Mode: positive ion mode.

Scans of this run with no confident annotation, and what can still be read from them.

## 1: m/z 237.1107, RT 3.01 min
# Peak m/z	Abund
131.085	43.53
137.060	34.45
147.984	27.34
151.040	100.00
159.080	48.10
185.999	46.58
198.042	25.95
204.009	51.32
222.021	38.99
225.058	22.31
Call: Ion formula probably C13H17O4+. Much of the strong signal is not assigned to this ion.

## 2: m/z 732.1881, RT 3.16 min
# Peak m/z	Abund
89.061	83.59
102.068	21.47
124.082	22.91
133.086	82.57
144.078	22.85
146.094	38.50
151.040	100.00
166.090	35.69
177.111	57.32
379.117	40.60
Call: Small ions: 133.086 C6H13O3+. Often a marker: 133.086 (polyethylene glycol unit); isomers are possible.

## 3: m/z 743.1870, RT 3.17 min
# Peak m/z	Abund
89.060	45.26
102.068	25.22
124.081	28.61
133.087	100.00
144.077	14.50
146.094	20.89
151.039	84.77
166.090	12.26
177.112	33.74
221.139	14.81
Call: Small ions: 144.077 C5H10N3O2+, 133.087 C6H13O3+, 89.060 C4H9O2+. Often a marker: 133.087 (polyethylene glycol unit), 89.060 (polyethylene glycol unit); isomers are possible.

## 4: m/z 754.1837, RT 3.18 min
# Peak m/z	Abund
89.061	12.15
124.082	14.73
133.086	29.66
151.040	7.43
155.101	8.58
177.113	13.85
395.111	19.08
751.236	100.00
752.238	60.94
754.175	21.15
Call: Small ions: 133.086 C6H13O3+. Often a marker: 133.086 (polyethylene glycol unit); isomers are possible.

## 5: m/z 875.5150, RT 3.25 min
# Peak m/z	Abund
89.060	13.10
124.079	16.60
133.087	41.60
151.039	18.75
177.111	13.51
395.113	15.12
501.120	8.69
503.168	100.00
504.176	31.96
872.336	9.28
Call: Small ions: 133.087 C6H13O3+, 89.060 C4H9O2+. Often a marker: 133.087 (polyethylene glycol unit); isomers are possible.

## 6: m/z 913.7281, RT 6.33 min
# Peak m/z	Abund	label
163.148	14.34	C12H19+
191.180	80.22	C14H23+
203.180	41.31	C15H23+
205.196	12.84	C15H25+
249.185	27.54	C16H25O2+
393.349	11.43
411.362	100.00
412.367	31.23
439.359	88.48	C30H47O2+
440.360	40.28
Call: The ion is C60H97O6+. Estimated probability 0.96.

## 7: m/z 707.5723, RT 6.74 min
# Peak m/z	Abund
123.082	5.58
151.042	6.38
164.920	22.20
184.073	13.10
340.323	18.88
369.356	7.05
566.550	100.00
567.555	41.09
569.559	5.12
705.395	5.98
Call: The ion is C38H80N2O7P+.

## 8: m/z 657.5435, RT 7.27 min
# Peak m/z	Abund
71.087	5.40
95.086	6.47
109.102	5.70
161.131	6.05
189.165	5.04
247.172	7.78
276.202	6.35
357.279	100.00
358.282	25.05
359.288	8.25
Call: Small ions: 109.102 C8H13+, 95.086 C7H11+.

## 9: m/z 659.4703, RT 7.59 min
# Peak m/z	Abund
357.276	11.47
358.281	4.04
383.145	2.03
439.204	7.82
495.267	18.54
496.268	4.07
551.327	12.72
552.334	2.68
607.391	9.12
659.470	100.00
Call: Unassigned.

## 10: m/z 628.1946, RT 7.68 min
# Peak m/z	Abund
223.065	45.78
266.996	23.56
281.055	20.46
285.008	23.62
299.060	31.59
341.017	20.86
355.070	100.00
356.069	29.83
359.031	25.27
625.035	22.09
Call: Likely siloxane background ion. Estimated probability 0.95.

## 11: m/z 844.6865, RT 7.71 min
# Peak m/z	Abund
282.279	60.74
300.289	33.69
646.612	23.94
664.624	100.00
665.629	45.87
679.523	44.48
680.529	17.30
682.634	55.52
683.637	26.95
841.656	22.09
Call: The ion is C48H94NO10+.

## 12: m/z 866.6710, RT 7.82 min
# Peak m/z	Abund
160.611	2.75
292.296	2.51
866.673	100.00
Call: The ion is C48H93NNaO10+. Another ion of the same compound would help confirm this.

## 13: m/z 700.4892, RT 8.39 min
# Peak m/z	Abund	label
120.966	5.83
164.008	15.67
184.074	100.00
306.279	22.14	C18H37NNaO+
323.276	8.88	C24H35+
341.284	9.52
355.071	9.55
416.316	16.28
563.508	8.15
700.487	4.98	C36H72NNaO8P+ precursor
Call: Ion formula probably C36H72NNaO8P+. Likely class: Glycerophospholipids. Estimated probability 0.63.

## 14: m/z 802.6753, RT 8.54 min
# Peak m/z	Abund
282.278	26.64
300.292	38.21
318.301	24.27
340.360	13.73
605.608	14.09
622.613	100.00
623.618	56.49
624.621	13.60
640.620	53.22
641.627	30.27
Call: The ion is C46H92NO9+.

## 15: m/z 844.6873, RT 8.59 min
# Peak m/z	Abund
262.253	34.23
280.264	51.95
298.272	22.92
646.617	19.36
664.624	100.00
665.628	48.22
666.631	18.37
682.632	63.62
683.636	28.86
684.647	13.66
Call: The ion is C48H94NO10+.

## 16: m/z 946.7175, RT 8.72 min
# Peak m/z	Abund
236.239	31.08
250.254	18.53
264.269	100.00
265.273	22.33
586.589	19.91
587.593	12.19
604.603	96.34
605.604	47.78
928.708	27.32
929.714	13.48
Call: The ion is C52H100NO13+. This scan alone may not settle the call.

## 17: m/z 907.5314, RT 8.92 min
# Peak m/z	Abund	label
553.219	100.00	C30H32N3NaO6+•
554.224	31.25
597.211	13.22
628.231	3.88
629.234	32.89
630.247	18.73	C35H35N4NaO6+•
907.529	32.64	C55H72N4NaO6+ precursor
Call: Ion formula probably C55H72N4NaO6+. Estimated probability 0.51.
Structure candidates for C55H72N4O6 [M+Na]+, most likely first: Pheophytin-b, C=Cc1c(C)c2cc3nc(c4c5[nH]c(cc6nc(cc1[nH]2)C(C=O)=C6CC)c(C)c5C(=O)C4C(=O)OC)C(CCC(=O)OCC=C(C)CCCC(C)CCCC(C)CCCC(C)C)C3C (0.13); other (0.87)

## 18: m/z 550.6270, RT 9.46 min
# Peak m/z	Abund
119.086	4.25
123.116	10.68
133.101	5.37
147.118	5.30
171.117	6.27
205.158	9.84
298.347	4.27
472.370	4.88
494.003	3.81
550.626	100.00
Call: Small ions: 171.117 C13H15+, 119.086 C9H11+.

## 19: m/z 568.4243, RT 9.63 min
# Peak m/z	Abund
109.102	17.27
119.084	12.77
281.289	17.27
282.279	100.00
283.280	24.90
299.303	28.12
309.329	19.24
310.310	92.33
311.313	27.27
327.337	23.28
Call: Small ions: 109.102 C8H13+.
